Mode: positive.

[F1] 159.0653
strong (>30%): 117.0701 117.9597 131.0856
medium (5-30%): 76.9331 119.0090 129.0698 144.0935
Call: Reads as inorganic or metal-containing ion. A better scan would help confirm this. Observed at 5.9 min.

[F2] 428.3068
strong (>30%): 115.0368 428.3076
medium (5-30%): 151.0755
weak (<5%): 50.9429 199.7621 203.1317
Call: Ion formula probably C22H44NaO6+. What was isolated is the M+1 isotope of that ion. Observed at 6.3 min.

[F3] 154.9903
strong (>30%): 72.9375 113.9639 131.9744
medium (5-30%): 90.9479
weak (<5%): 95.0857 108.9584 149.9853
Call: Reads as inorganic or metal-containing ion. Observed at 6.4 min.

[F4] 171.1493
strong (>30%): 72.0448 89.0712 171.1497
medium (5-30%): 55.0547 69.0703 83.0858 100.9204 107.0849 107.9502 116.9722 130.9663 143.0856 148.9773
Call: C9H19N2O+; most likely C9H18N2O as [M+H]+. No structure assigned. Observed at 6.4 min.
Annotated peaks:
- 55.0547 C4H7+
- 69.0703 C5H9+
- 72.0448 C3H6NO+ loss of C6H13N
- 83.0858 C6H11+ loss of C3H8N2O
- 89.0712 C3H9N2O+ loss of C6H10
- 107.0849 C8H11+ loss of CH8N2O
- 171.1497 C9H19N2O+ (precursor)
Candidates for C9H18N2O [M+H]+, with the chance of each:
- 3-Cyclohexyl-1,1-dimethylurea, CN(C)C(=O)NC1CCCCC1 (0.28)
- other (0.72)

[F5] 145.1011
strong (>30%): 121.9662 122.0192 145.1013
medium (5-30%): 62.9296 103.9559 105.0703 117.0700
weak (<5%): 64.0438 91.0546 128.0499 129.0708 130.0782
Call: Composition C11H13+; not identified further. A better scan would help confirm this. Much of the strong signal is not assigned to this ion. Observed at 6.0 min.

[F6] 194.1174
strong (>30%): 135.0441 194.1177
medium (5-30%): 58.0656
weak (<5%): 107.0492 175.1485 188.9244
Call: Tentatively (4-carboxyphenyl)methyl-trimethylazanium, C[N+](C)(C)Cc1ccc(C(=O)O)cc1 (C11H16NO2, [M]+). Observed at 5.8 min.
Annotated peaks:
- 58.0656 C3H8N+
- 135.0441 C8H7O2+ loss of C3H9N
- 194.1177 C11H16NO2+ (precursor)
Candidates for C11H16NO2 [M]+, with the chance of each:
- (4-carboxyphenyl)methyl-trimethylazanium, C[N+](C)(C)Cc1ccc(C(=O)O)cc1 (0.58)
- (3-carboxyphenyl)methyl-trimethylazanium, C[N+](C)(C)Cc1cccc(C(=O)O)c1 (0.06)
- other (0.36)

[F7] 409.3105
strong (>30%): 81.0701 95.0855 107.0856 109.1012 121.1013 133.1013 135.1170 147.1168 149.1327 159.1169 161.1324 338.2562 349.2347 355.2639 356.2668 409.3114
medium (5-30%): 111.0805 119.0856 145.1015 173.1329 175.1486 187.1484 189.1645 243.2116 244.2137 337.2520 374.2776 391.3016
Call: Composition C28H41O2+; not identified further. A better scan would help confirm this. Observed at 5.8 min.
Annotated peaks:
- 81.0701 C6H9+
- 95.0855 C7H11+
- 107.0856 C8H11+
- 109.1012 C8H13+
- 111.0805 C7H11O+
- 119.0856 C9H11+
- 121.1013 C9H13+
- 133.1013 C10H13+
- 135.1170 C10H15+
- 145.1015 C11H13+
- 147.1168 C11H15+
- 149.1327 C11H17+
- 159.1169 C12H15+
- 161.1324 C12H17+
- 173.1329 C13H17+
- 175.1486 C13H19+
- 187.1484 C14H19+
- 189.1645 C14H21+
- 243.2116 C18H27+
- 337.2520 C24H33O+ loss of C4H8O
- 355.2639 C24H35O2+ loss of C4H6
- 391.3016 C28H39O+ loss of H2O
- 409.3114 C28H41O2+ (precursor)

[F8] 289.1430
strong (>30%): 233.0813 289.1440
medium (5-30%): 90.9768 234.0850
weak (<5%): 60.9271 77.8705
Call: Composition C17H21O4+; not identified further. A better scan would help confirm this. Observed at 6.2 min.
Annotated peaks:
- 233.0813 C13H13O4+ loss of C4H8
- 289.1440 C17H21O4+ (precursor)
Candidates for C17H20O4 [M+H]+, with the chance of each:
- 2,6-dimethoxy-5-methyl-3-(3-methylbut-2-enyl)chromen-4-one, COc1ccc2oc(OC)c(CC=C(C)C)c(=O)c2c1C (0.09)
- CCCc1cc(=O)oc2cc(O)c3c(c12)OC(C)(C)CC3 (0.06)
- CCc1cc(=O)oc2c3c(cc(OC)c12)OC(C)(C)CC3 (0.06)
- other (0.79)

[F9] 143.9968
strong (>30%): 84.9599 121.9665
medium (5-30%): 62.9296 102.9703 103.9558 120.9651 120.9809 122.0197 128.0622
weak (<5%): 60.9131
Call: Reads as inorganic or metal-containing ion. Observed at 6.3 min.

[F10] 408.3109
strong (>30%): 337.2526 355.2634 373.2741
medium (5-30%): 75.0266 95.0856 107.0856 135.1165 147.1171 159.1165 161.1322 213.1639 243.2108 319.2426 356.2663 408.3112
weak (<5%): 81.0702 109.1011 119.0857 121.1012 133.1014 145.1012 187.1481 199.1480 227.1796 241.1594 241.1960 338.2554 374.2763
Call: [M+NH4]+ of C24H38O4; a weak lead is 7alpha-hydroxy-3-oxo-5beta-cholan-24-oate, CC(CCC(=O)O)C1CCC2C3C(O)CC4CC(=O)CCC4(C)C3CCC12C or something close to it. Likely class: Steroids and steroid derivatives. Observed at 5.8 min.
Annotated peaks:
- 95.0856 C7H11+
- 107.0856 C8H11+
- 135.1165 C10H15+
- 145.1012 C11H13+
- 147.1171 C11H15+
- 159.1165 C12H15+
- 161.1322 C12H17+
- 213.1639 C16H21+
- 243.2108 C18H27+
- 319.2426 C24H31+ loss of H11NO4
- 337.2526 C24H33O+ loss of H9NO3
- 355.2634 C24H35O2+ loss of 2 H2O + NH3
- 373.2741 C24H37O3+ loss of H2O + NH3
- 408.3112 C24H42NO4+ (precursor)
Candidates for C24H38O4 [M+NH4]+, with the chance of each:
- Apocholic acid, CC(CCC(=O)O)C1CCC2=C3CCC4CC(O)CCC4(C)C3CC(O)C21C (0.30)
- 7alpha-hydroxy-3-oxo-5beta-cholan-24-oate, CC(CCC(=O)O)C1CCC2C3C(O)CC4CC(=O)CCC4(C)C3CCC12C (0.12)
- other (0.58)

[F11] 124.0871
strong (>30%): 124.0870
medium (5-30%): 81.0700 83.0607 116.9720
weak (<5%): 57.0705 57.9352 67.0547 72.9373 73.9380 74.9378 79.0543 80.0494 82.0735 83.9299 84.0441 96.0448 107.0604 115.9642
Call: Composition C6H10N3+; not identified further. Observed at 5.7 min.

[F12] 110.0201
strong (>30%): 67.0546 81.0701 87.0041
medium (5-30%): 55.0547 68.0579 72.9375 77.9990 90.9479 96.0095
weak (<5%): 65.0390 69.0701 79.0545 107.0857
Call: Probably not a sample metabolite as such: magnesium adduct ion, MgC2H4N3O+. A better scan would help confirm this. Observed at 5.7 min.

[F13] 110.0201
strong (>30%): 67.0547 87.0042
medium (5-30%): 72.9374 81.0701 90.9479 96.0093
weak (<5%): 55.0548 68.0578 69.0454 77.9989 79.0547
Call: No confident formula. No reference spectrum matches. Observed at 6.3 min.

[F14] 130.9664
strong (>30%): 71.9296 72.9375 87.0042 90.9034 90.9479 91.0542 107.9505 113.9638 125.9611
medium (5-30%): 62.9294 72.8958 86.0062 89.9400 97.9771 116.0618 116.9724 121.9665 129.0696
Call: Reads as inorganic or metal-containing ion. Observed at 5.8 min.

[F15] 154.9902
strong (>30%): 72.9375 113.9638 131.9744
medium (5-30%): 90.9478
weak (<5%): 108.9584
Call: Reads as inorganic or metal-containing ion. Observed at 5.7 min.

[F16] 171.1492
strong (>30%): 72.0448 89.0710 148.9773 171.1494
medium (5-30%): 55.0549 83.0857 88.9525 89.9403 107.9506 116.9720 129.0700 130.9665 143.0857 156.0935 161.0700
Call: Tentatively 3-Cyclohexyl-1,1-dimethylurea, CN(C)C(=O)NC1CCCCC1 (C9H18N2O, [M+H]+). Observed at 5.9 min.
Annotated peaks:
- 55.0549 C4H7+
- 72.0448 C3H6NO+ loss of C6H13N
- 83.0857 C6H11+ loss of C3H8N2O
- 89.0710 C3H9N2O+ loss of C6H10
- 171.1494 C9H19N2O+ (precursor)
Candidates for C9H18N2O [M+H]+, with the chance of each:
- 3-Cyclohexyl-1,1-dimethylurea, CN(C)C(=O)NC1CCCCC1 (0.54)
- other (0.46)

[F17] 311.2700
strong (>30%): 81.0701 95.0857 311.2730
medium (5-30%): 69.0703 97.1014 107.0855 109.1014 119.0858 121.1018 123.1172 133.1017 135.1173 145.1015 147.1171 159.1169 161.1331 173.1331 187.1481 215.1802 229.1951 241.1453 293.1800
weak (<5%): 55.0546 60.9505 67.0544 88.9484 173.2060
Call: By mass alone: 161.1331 C12H17+, 147.1171 C11H15+, 135.1173 C10H15+, 133.1017 C10H13+, 123.1172 C9H15+, 121.1018 C9H13+, 119.0858 C9H11+, 109.1014 C8H13+, 107.0855 C8H11+, 97.1014 C7H13+, 95.0857 C7H11+, 81.0701 C6H9+, 69.0703 C5H9+, 67.0544 C5H7+, 55.0546 C4H7+. Candidate ion formulas, none certain: C18H35N2O2+ (88% of fragment height). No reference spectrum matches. Observed at 6.4 min.

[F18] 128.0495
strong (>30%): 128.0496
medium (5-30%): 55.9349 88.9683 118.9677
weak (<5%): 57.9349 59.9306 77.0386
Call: Ion formula probably C9H6N+. This ion alone may not settle the call. Observed at 5.9 min.

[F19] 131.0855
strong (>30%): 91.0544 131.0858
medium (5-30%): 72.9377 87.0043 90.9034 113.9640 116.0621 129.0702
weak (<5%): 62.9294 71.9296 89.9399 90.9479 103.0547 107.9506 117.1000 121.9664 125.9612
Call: Ion formula probably C10H11+. Observed at 6.4 min.
Annotated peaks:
- 91.0544 C7H7+ loss of C3H4
- 116.0621 C9H8+•
- 131.0858 C10H11+ (precursor)

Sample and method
Species: Mus musculus
Acquired on: Q Exactive
Material: feces
Treatment: vehicle (borate-buffered saline)
Social defeat: SD
Setting: normal light:dark cycle
Strain: C57BL/6N
Time: day 62
Latitude and longitude as deposited: 40.10 N, 107.25 W
Method: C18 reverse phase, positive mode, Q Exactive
Dataset: ONR Primary - Stool
Accession: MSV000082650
